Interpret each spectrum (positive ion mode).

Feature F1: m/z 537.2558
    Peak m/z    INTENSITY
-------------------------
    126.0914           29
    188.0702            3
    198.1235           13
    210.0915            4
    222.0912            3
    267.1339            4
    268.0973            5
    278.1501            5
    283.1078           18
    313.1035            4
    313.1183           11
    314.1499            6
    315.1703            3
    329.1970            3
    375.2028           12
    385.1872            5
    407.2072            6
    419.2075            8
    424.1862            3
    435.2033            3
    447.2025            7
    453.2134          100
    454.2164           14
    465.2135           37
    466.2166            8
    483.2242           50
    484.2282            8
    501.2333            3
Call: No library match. No confident formula. Mass differences fit 3 H2O to 483.2242, C6H10O5 to 375.2028. Small ions: 126.0914 C7H12NO+. It comes off at 124 s.

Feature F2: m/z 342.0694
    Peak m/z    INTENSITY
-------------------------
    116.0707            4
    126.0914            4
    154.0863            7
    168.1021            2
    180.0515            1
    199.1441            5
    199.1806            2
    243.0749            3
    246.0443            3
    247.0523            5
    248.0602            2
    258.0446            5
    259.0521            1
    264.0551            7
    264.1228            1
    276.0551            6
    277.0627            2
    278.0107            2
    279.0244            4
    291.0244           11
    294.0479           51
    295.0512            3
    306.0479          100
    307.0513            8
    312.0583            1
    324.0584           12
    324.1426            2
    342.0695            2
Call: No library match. No confident formula. Mass differences fit H2O to 324.0584, 2 H2O to 306.0479. It comes off at 125 s.

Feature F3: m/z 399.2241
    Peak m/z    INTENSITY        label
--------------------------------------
    116.0706            3
    126.0914          100   C7H12NO+
    127.0947            4
    128.1071            1
    129.1022            2
    130.0863            1
    141.1023            1
    143.1180            5  C7H15N2O+
    169.0974            2
    178.9791            1
    189.1234           44 C8H17N2O3+
    190.1270            2
    206.9740            5
    211.1078           16 C10H15N2O3+
    211.9771            1
    224.9845            6
    228.1345            8 C10H18N3O3+
    229.1549            1
    248.0005            3
    268.1295            1
    270.0340            4
    271.0378            1
    335.1392            2
    381.1450            2
    381.2133            3
    399.2242            6  precursor
Call: Tentative composition C18H31N4O6+. This ion alone may not settle the call. It comes off at 128 s.

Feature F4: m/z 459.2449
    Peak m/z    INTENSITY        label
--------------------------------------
    112.0758            6   C6H10NO+
    116.0704            3
    126.0914           74   C7H12NO+
    127.0947            3
    128.1069            9   C7H14NO+
    133.0609            6  C4H9N2O3+
    143.1180            5  C7H15N2O+
    156.1021            3
    189.1234           87 C8H17N2O3+
    190.1266            4
    199.1072            2
    208.0289            2
    213.1232            3
    216.1228            2
    238.1548            3
    240.1342            4
    253.1178            2
    258.1449           40 C11H20N3O4+
    259.1473            3
    264.1345            5 C13H18N3O3+
    268.1292            4
    269.1130            3
    282.1446            2
    286.1398           18 C12H20N3O5+
    304.1504          100 C12H22N3O6+
    305.1541            6
    310.1398           20 C14H20N3O5+
    328.1505            5 C14H22N3O6+
Call: Tentative composition C20H35N4O8+. It comes off at 137 s.

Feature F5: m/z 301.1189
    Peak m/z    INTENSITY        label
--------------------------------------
    116.0706            1
    130.0652            1
    139.0868            1
    146.0602            1
    155.0816            2
    157.0762            2
    159.0919            3
    167.0815            1
    174.0914            1
    175.0868            3
    179.0815            1
    185.0711            1
    188.0706            1
    189.0741            2
    211.0867            3
    212.1437            1
    235.0869            2
    239.0818            4 C14H11N2O2+ loss of C2H6O2
    240.1385            4
    247.0865            2
    254.1288            3
    255.1336            3
    265.0974            4
    282.1239           13
    283.1079          100 C16H15N2O3+ loss of H2O
    284.1116            9
    285.1236            3
    301.1186           22  precursor
Call: [M+H]+ of C16H16N2O4; best candidate, uncertain: 3,4,5-trihydroxy-1-(9H-pyrido[3,4-b]indol-1-yl)pentan-1-one, O=C(CC(O)C(O)CO)c1nccc2c1[nH]c1ccccc12. It comes off at 141 s.
Structure candidates for C16H16N2O4 [M+H]+, most likely first: 3,4,5-trihydroxy-1-(9H-pyrido[3,4-b]indol-1-yl)pentan-1-one, O=C(CC(O)C(O)CO)c1nccc2c1[nH]c1ccccc12 63%; 3,4,5-trihydroxy-2-(9H-pyrido[3,4-b]indol-1-yl)pentanal, O=CC(c1nccc2c1[nH]c1ccccc12)C(O)C(O)CO 8%; other 29%

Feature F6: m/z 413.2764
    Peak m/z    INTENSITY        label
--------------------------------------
    100.1121            7    C6H14N+
    116.0707            1
    126.0914           51   C7H12NO+
    127.0947            1
    143.1180            7  C7H15N2O+
    169.1701           29  C10H21N2+
    170.1734            2
    189.1235          100 C8H17N2O3+
    190.1271            5
    197.1649           59 C11H21N2O+
    198.1130            1
    198.1685            4
    201.1235           12 C9H17N2O3+
    213.1236            1
    225.1599           21 C12H21N2O2+
    226.1635            1
    242.1861            1
    268.2021            9 C14H26N3O2+
    282.0854            2
    282.1816            1
    296.1970            3
    300.1920           15 C14H26N3O4+
    301.1955            2
    314.2074            7 C15H28N3O4+ loss of C5H9NO
    395.2661            1
    413.2760            8  precursor
Call: Tentative composition C20H37N4O5+. It comes off at 141 s.

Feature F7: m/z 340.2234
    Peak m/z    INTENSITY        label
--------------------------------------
    100.0758            2
    120.0808            2
    125.0963            3
    130.0865            3
    141.1019            2
    143.1069            7   C8H15O2+
    153.1390            3
    160.0396            2
    167.1544          100  C10H19N2+
    168.1576            5
    181.1337            3
    187.1079           13 C8H15N2O3+
    188.0708            2
    195.1493           63 C11H19N2O+
    196.1530            6
    197.1649            2
    209.1287            3
    223.0713            4
    223.1443           79 C12H19N2O2+
    224.1481            5
    241.1548            5 C12H21N2O3+ loss of C5H9NO
    243.1705           39 C12H23N2O3+ loss of C5H7NO
    244.1743            3
    259.1079            4
    277.1184           11
    295.1093            3
    317.1299            2
    340.2229           30  precursor
Call: Tentative composition C17H30N3O4+. It comes off at 142 s.

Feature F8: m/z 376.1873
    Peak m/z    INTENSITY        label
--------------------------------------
    116.0707            2
    120.0807            3
    126.0914           22   C7H12NO+
    144.1020            2
    168.1019            2
    175.0867            2
    183.1129            5 C9H15N2O2+
    203.0816            2
    205.0721            3
    214.1072            2
    216.0881            9
    231.1491            4 C14H19N2O+
    233.1287            1
    243.0876            2
    259.1443          100 C15H19N2O2+
    260.1477            9
    276.1708            7 C15H22N3O2+
    295.0959            1
    313.1072           12
    330.1813            6 C18H24N3O3+ loss of CH2O2
    331.1165            2
    336.1232            7
    340.1661            1
    345.1308            5
    354.1337            1
    358.1763           42 C19H24N3O4+ loss of H2O
    359.1796            5
    376.1850            3  precursor
Call: Likely formula C19H25N3O5 ([M+H]+, ion C19H26N3O5+). It comes off at 149 s.
Structure candidates for C19H25N3O5 [M+H]+, most likely first: O=C(O)CCC(=O)NCCCCC1NC(=O)C(Cc2ccccc2)NC1=O (in silico) 23%; other 77%

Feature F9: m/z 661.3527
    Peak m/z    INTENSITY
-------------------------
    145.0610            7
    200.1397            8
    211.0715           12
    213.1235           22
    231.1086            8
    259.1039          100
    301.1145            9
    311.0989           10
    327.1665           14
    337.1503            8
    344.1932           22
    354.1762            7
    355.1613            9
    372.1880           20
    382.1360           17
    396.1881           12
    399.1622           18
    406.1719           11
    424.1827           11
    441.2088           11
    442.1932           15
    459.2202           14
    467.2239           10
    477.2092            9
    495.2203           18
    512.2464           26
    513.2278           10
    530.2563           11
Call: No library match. No confident formula. Small ions: 145.0610 C5H9N2O3+. It comes off at 153 s.

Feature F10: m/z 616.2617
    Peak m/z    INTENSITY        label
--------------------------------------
    126.0551            1
    130.0653            2
    136.0757           10   C8H10NO+
    143.0815            2
    159.1129            1
    179.0703            6  C10H11O3+
    196.0969           48 C10H14NO3+
    197.1003            3
    207.1133            4 C11H15N2O2+
    228.0972            1
    235.1076            3
    245.0921            2
    251.1028           62 C12H15N2O4+
    252.1066            4
    258.1084            1
    267.1340           15 C13H19N2O4+
    268.1375            2
    279.0977          100 C13H15N2O5+
    280.1014            7
    305.1135            4
    322.1407            1
    332.1241            3
    334.1400            7 C16H20N3O5+
    350.1124            1
    350.1349           73 C16H20N3O6+
    351.1385            7
    393.1777            1
    421.1718            5 C19H25N4O7+
Call: Tentative composition C29H38N5O10+. It comes off at 158 s.
Structure candidates for C29H37N5O10 [M+H]+, most likely first: CC(NC(=O)C(CCC(=O)O)NC(=O)C(CO)NC(=O)C(N)Cc1ccc(O)cc1)C(=O)NC(Cc1ccccc1)C(=O)O 6%; CC(NC(=O)C(Cc1ccc(O)cc1)NC(=O)C(N)C(C)O)C(=O)NC(CC(=O)O)C(=O)NC(Cc1ccccc1)C(=O)O 5%; CC(N)C(=O)NC(Cc1ccc(O)cc1)C(=O)NC(CC(=O)O)C(=O)NC(C(=O)NC(Cc1ccccc1)C(=O)O)C(C)O (in silico) 4%; other 85%

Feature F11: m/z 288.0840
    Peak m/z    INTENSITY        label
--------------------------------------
    113.0597            2    C6H9O2+
    121.0647            2     C8H9O+
    121.0841            1
    123.0804            2    C8H11O+
    125.0711            3
    128.1071            5
    141.0159           24  C4H6NaO4+
    142.0629            8   C8H9NNa+
    153.0658            2
    169.1223            1
    174.0553            1
    188.0683           29 C9H11NNaO2+
    189.0717            1
    193.1223            1
    195.0766           24
    195.1011            1
    195.1129            1
    196.0798            1
    225.1236            2
    242.0814            1
    242.1179            1
    243.1131            1
    244.1011            1
    246.1321            5
    247.1347            1
    270.0762            2
    271.1438            1
    288.0844          100  precursor
Call: [M+Na]+ of C13H15NO5, probably N-succinyl-phenylalanine, O=C(O)CCC(=O)NC(Cc1ccccc1)C(=O)O. Class: Carboxylic acids and derivatives. It comes off at 160 s.
Structure candidates for C13H15NO5 [M+Na]+, most likely first: N-succinyl-phenylalanine, O=C(O)CCC(=O)NC(Cc1ccccc1)C(=O)O 72%; other 28%

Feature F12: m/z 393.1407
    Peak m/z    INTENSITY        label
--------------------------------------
    110.0712            1
    116.0707            1
    117.0546            1
    120.0808            2
    126.0914            1
    129.1022            1
    130.0651            1
    136.0757            8   C8H10NO+
    141.1022            1
    165.0549            1
    166.0862            1
    174.1281            1
    182.0815            2  C9H12NO3+
    199.1080            1
    211.1078            5 C10H15N2O3+
    259.0828           56 C12H11N4O3+
    259.1115            1
    260.0863            4
    264.1334            1
    270.1128            1
    293.1473            2
    311.0687            1
    350.1359            1
    352.0964            1
    375.1300            7 C17H19N4O6+ loss of H2O
    375.1512            1
    376.1328            1
    393.1408          100  precursor
Call: Likely formula C17H20N4O7 ([M+H]+, ion C17H21N4O7+). It comes off at 161 s.
Structure candidates for C17H20N4O7 [M+H]+, most likely first: Cc1cc2nc3c(=O)[nH]c(=O)nc-3n(CC(O)C(O)C(O)CO)c2cc1CO 17%; Riboflavol, Cc1cc2nc3c(=O)n(O)c(=O)nc-3n(CC(O)C(O)C(O)CO)c2cc1C 10%; Cc1cc2c(nc3c(=O)[nH]c(=O)nc-3n2CC(O)C(O)C(O)CO)c(O)c1C (in silico) 6%; Cc1cc2nc3c(=O)[nH]c(=O)nc-3n(CC(O)C(O)C(O)CO)c2c(O)c1C (in silico) 4%; other 63%

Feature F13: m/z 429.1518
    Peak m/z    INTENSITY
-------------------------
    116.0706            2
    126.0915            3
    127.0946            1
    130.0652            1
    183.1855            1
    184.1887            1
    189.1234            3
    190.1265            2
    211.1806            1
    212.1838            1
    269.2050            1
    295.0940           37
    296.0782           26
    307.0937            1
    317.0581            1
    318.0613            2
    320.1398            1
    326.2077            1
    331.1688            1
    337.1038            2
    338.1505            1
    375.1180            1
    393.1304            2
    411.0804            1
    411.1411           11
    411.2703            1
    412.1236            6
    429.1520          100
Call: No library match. Candidate ion formulas, none certain: C18H25N2O10+, score 0.54; C19H29N2O5S2+, score 0.20. If right, neutral C18H24N2O10, [M+H]+. Under C18H25N2O10+: assigned ions: 412.1236 C18H22NO10+, 411.1411 C18H23N2O9+, 393.1304 C18H21N2O8+, 337.1038 C15H17N2O7+, 318.0613 C15H12NO7+, 295.0940 C13H15N2O6+, 189.1234 C8H17N2O3+, 126.0915 C7H12NO+, 116.0706 C5H10NO2+. Mass differences fit H2O to 411.1411. It comes off at 167 s.

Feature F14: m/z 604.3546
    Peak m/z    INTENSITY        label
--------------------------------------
    111.0441           20    C6H7O2+
    113.0596            6    C6H9O2+
    117.0909            4
    125.0598           13    C7H9O2+
    129.0547            5    C6H9O3+
    130.0862            6
    131.0702            9   C6H11O3+
    133.0860          100   C6H13O3+
    137.0598            7    C8H9O2+
    151.0962            4
    155.0704           38   C8H11O3+
    173.0810           18   C8H13O4+
    175.0964            6   C8H15O4+
    177.1124           18   C8H17O4+
    184.0757            5  C12H10NO+
    195.1225            8   C8H19O5+
    199.0962           11  C10H15O4+
    217.1073            4  C10H17O5+
    229.0969           16
    239.1490            5  C10H23O6+
    243.1230            6  C12H19O5+
    259.0924            3
    261.1334            5  C12H21O6+
    287.1487            8  C14H23O6+
    305.1593            9  C14H25O7+
    331.1748            3
    375.1664            3
    587.3275            8 C26H51O14+ loss of NH3
Call: Likely formula C26H50O14 ([M+NH4]+, ion C26H54NO14+). It comes off at 170 s.

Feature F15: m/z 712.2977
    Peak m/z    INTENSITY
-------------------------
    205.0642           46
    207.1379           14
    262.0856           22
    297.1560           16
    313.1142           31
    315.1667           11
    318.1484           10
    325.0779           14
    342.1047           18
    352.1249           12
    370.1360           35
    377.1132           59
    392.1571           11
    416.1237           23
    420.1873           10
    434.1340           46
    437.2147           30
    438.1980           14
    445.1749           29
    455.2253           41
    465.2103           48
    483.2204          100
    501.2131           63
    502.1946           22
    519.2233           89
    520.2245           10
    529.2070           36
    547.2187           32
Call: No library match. Candidate ion formulas, none certain: C37H46NO13+, score 0.29. It comes off at 173 s.

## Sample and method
Organism or sample type: Streptomyces sp.
Instrument: Q Exactive
Sample: material: culture extract; method: C18 reversed phase, positive mode DDA, Q Exactive; time: 14 days; medium: ISP-2 agar; extract: methanol
Study: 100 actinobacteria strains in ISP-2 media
